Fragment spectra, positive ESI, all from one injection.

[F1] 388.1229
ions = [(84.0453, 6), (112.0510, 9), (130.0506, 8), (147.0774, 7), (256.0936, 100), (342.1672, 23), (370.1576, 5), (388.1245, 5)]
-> Small ions: 147.0774 C5H11N2O3+, 130.0506 C5H8NO3+, 112.0510 C4H6N3O+, 84.0453 C4H6NO+. Formula: undetermined. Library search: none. RT = 258 s

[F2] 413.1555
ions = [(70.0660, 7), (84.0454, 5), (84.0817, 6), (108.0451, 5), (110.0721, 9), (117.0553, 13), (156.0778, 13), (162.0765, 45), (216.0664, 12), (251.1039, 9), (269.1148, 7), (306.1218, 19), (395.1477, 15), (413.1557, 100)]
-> Losses from the precursor: H2O to 395.1477, C6H10O5 to 251.1039. Ion formula probably C18H25N2O9+. This ion alone may not settle the call. RT = 257 s

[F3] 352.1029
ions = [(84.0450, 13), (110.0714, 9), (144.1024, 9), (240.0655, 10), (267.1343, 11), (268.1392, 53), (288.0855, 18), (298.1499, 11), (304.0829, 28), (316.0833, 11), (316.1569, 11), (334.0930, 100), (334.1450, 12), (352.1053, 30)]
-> Losses from the precursor: H2O to 334.0930, 2 H2O to 316.0833. Small ions: 144.1024 C7H14NO2+, 110.0714 C5H8N3+, 84.0450 C4H6NO+. Formula: undetermined. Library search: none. RT = 259 s

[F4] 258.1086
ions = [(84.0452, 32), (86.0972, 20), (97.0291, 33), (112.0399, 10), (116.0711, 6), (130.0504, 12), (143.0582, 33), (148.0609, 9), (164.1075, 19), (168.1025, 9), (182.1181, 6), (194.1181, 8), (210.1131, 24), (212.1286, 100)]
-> Main product ions: 148.0609 C5H10NO4+, 130.0504 C5H8NO3+, 112.0399 C5H6NO2+, 97.0291 C5H5O2+, 86.0972 C5H12N+, 84.0452 C4H6NO+. Ion formula probably C10H16N3O5+. RT = 256 s

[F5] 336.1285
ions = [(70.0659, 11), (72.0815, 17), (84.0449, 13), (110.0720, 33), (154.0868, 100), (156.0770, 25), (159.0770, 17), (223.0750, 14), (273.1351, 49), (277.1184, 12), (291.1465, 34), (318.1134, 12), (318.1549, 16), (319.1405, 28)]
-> Small ions: 159.0770 C6H11N2O3+, 156.0770 C6H10N3O2+, 154.0868 C8H12NO2+, 110.0720 C5H8N3+, 84.0449 C4H6NO+, 72.0815 C4H10N+, 70.0659 C4H8N+. Commonly read as 110.0720 (histidine immonium), though other structures fit. Formula: undetermined. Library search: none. RT = 256 s

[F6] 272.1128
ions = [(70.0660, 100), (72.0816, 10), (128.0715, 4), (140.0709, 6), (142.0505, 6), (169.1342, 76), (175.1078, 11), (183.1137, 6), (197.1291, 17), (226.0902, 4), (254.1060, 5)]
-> Ion formula C12H18NO6+; adduct and structure open. May be an in-source fragment. RT = 259 s

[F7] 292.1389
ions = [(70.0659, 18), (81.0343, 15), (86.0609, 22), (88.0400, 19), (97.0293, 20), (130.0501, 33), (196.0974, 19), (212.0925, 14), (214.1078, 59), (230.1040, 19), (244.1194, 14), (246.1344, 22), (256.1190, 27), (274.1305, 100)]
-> Losses from the precursor: H2O to 274.1305, 2 H2O to 256.1190, CH2O2 to 246.1344. C12H22NO7+; most likely C12H21NO7 as [M+H]+. No structure assigned. RT = 258 s

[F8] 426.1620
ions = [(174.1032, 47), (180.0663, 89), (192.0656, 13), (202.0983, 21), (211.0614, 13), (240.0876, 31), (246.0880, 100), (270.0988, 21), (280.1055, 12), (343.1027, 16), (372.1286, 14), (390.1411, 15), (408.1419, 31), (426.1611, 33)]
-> Losses from the precursor: C6H10O4 to 280.1055. Small ions: 174.1032 C10H12N3+. Formula candidates: C17H24N5O8+, score 0.23. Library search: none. RT = 258 s

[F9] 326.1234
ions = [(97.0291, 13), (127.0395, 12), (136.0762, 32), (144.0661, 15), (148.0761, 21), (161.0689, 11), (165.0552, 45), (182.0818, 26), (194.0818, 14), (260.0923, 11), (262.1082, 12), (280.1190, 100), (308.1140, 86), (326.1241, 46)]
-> Losses from the precursor: H2O to 308.1140, CH2O2 to 280.1190, CH2O2 + H2O to 262.1082, C5H8O4 to 194.0818. Peaks explained: 308.1140 C15H18NO6+, 280.1190 C14H18NO5+, 182.0818 C9H12NO3+, 165.0552 C9H9O3+, 148.0761 C9H10NO+, 136.0762 C8H10NO+. [M+H-H2O]+ of C15H21NO8; probably N-Fructosyl tyrosine, O=C(O)C(Cc1ccc(O)cc1)NCC1(O)OC(CO)C(O)C1O or a near isomer. RT = 258 s.
Chance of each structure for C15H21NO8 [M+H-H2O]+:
N-Fructosyl tyrosine, O=C(O)C(Cc1ccc(O)cc1)NCC1(O)OC(CO)C(O)C1O (25%)
N-(1-deoxy-fructopyranos-1-yl)-tyrosine betaine, O=C(O)C(Cc1ccc(O)cc1)NCC1(O)OCC(O)C(O)C1O (12%)
O=C(O)C(Cc1ccc(O)cc1)NCC(=O)C(O)C(O)C(O)CO (8%)
O=C(O)C(Cc1ccc(O)cc1)NC1(CO)OC(CO)C(O)C1O (7%)
something else (48%)

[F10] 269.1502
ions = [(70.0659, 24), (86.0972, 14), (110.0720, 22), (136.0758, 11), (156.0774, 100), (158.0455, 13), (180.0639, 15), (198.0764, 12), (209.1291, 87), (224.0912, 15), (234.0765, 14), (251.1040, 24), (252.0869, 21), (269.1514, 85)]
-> Losses from the precursor: C2H4O2 to 209.1291. Small ions: 158.0455 C6H8NO4+, 110.0720 C5H8N3+, 86.0972 C5H12N+, 70.0659 C4H8N+. Commonly read as 110.0720 (histidine immonium), 70.0659 (proline immonium), though other structures fit. Formula: undetermined. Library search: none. RT = 258 s

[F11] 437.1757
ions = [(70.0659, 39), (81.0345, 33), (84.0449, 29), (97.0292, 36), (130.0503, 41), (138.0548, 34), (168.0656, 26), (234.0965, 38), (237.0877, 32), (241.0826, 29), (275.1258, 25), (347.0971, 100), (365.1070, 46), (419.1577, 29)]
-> Losses from the precursor: C8H13NO5 to 234.0965. Ion formula probably C17H29N2O11+. This ion alone may not settle the call. RT = 257 s

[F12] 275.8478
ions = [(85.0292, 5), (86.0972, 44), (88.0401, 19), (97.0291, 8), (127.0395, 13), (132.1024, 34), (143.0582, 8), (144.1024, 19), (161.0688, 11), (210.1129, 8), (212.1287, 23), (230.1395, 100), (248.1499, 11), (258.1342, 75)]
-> Formula: undetermined. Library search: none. RT = 259 s

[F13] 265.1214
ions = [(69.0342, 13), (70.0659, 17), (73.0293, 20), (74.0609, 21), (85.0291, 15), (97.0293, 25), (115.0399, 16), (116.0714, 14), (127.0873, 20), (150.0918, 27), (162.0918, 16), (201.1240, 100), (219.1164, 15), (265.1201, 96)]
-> Losses from the precursor: CH2O2 to 219.1164. Formula candidates: C10H21N2O4S+, score 0.83. The first would be C10H20N2O4S as [M+H]+. If C10H21N2O4S+: fragments: 201.1240 C9H17N2O3+, 150.0918 C9H12NO+, 97.0293 C5H5O2+. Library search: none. RT = 258 s

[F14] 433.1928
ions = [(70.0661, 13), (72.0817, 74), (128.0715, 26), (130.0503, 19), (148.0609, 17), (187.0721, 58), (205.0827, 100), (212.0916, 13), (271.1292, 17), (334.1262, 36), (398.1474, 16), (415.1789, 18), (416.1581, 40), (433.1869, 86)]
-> Small ions: 130.0503 C5H8NO3+, 128.0715 C6H10NO2+, 72.0817 C4H10N+, 70.0661 C4H8N+. Formula: undetermined. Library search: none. RT = 259 s

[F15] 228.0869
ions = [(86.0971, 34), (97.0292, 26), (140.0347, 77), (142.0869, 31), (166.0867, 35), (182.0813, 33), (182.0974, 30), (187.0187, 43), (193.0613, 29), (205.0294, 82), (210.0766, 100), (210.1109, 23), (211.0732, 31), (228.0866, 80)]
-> Losses from the precursor: H2O to 210.0766, CH2O2 to 182.0813, C3H2O3 to 142.0869. Fragments: 210.0766 C10H12NO4+, 182.0813 C9H12NO3+, 166.0867 C9H12NO2+, 140.0347 C6H6NO3+. C10H14NO5+; most likely C10H13NO5 as [M+H]+. No structure assigned. RT = 257 s

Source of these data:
Source given for the study: cereal vinegar sediment (food)
Acquired on: Q Exactive HF-X
Preparation in this study: 100 mg sediment extracted with 80% methanol containing 2-chlorophenylalanine, bead grinding, ultrasonication, centrifugation, 0.22 um filtration. Vanquish UHPLC, HSS T3 column, Q Exactive HF-X, positive mode, DDA HCD.
Method: positive mode, HSS T3, Q Exactive HF-X
Extract: 80% methanol
Material: cereal vinegar sediment
Project: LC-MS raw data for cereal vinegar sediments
Keywords: cereal vinegar sediment, LC-MS
